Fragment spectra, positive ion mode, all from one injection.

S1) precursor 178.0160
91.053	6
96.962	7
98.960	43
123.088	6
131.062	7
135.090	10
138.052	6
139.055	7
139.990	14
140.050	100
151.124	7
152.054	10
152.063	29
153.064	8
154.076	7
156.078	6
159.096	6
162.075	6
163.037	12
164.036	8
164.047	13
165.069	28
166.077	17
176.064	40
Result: No formula scored well. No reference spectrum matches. Retention 5.0 min.

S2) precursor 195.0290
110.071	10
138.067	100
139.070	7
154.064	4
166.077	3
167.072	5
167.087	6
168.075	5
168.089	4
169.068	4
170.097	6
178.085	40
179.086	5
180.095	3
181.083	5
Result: No formula scored well. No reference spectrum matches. Retention 5.1 min.

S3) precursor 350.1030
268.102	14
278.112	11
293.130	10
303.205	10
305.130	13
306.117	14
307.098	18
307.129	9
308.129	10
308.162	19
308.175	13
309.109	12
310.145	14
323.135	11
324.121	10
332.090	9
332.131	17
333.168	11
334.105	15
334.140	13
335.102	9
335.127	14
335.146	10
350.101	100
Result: Ion formula probably C20H16NO5+. This ion alone may not settle the call. Retention 5.1 min.

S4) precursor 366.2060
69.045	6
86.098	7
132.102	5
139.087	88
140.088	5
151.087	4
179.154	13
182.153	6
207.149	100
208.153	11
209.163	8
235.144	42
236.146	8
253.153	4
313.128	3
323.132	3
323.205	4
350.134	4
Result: Fragments with one fitting formula: 139.087 C7H11N2O+, 69.045 C3H5N2+. No formula scored well. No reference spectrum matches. Retention 5.1 min.

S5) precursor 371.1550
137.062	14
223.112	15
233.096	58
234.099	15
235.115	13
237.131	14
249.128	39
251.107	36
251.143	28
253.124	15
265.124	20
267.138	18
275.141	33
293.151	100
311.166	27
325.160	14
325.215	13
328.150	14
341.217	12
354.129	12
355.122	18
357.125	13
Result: Losses from the precursor: NH3 to 354.129, HNCO to 328.150. No formula scored well. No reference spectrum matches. Retention 5.1 min.

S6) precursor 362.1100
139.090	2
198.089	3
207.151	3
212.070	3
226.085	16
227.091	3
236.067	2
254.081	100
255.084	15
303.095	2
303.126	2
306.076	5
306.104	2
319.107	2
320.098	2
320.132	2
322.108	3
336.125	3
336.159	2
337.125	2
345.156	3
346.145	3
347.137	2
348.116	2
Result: No formula scored well. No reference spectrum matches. Retention 5.2 min.

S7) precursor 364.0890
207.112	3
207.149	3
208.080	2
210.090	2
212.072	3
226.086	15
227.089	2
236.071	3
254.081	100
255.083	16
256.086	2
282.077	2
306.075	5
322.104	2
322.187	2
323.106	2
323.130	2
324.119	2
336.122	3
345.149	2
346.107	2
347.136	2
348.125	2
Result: Candidate ion formulas, none certain: C17H19ClN3O2S+ (59% of fragment height); C15H20FKN3O2S+ (72% of fragment height). Top candidate: [M+H]+ of C17H18ClN3O2S. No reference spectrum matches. Retention 5.2 min.

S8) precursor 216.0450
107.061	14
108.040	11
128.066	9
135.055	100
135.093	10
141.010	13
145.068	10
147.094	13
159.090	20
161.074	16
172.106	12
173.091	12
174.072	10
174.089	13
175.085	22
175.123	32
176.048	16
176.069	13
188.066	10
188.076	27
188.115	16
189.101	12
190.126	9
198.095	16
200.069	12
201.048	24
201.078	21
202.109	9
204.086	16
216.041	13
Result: Fragments with one fitting formula: 107.061 C6H7N2+. No formula scored well. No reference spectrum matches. Retention 5.3 min.

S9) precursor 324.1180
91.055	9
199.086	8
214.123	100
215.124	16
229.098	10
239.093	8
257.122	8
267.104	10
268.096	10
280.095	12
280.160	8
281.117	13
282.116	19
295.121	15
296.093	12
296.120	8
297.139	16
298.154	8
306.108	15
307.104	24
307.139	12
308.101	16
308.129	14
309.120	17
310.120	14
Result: Losses from the precursor: H2O to 306.108. Fragments with one fitting formula: 91.055 C7H7+. No formula scored well. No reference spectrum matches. Retention 5.3 min.

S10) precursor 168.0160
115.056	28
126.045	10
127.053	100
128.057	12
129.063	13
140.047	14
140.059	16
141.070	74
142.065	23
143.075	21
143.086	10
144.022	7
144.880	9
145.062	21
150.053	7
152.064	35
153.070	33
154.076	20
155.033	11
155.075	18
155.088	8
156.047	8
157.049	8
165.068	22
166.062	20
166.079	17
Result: No formula scored well. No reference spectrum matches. Retention 5.3 min.

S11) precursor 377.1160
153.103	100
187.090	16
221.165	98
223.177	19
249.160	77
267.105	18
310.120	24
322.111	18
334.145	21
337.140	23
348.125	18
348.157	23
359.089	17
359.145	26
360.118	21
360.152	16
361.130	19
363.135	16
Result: Fragments with one fitting formula: 153.103 C8H13N2O+. Candidate ion formulas, none certain: C18H21N2O5S+ (43% of fragment height). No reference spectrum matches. Retention 5.4 min.

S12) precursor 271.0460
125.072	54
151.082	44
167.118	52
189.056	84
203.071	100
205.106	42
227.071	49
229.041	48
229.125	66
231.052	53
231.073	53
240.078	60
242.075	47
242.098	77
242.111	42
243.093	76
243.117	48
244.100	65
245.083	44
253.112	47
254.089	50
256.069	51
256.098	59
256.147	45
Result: Ion formula probably C8H13N2NaO5P+. Retention 5.4 min.

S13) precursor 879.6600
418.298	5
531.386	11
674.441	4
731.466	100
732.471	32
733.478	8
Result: Ion formula probably C50H92N2O8P+. Retention 5.4 min.

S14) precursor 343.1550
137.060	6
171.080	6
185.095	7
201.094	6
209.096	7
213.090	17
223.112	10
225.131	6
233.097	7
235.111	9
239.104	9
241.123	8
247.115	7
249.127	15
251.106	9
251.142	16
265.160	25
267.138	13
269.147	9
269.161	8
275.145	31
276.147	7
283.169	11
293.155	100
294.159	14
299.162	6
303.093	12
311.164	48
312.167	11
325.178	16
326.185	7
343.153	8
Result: Ion formula C20H23O5+; adduct and structure open. Retention 5.5 min.

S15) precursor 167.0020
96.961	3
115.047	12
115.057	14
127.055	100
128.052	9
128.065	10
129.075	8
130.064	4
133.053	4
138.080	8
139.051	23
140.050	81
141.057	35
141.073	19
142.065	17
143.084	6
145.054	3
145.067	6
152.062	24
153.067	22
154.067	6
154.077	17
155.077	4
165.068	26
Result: No formula scored well. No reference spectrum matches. Retention 5.5 min.

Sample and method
Sample origin: Lecanicillium psalliotae
Mass spectrometer: Xevo TQ MS
Medium: coffee
Strain: H35
Data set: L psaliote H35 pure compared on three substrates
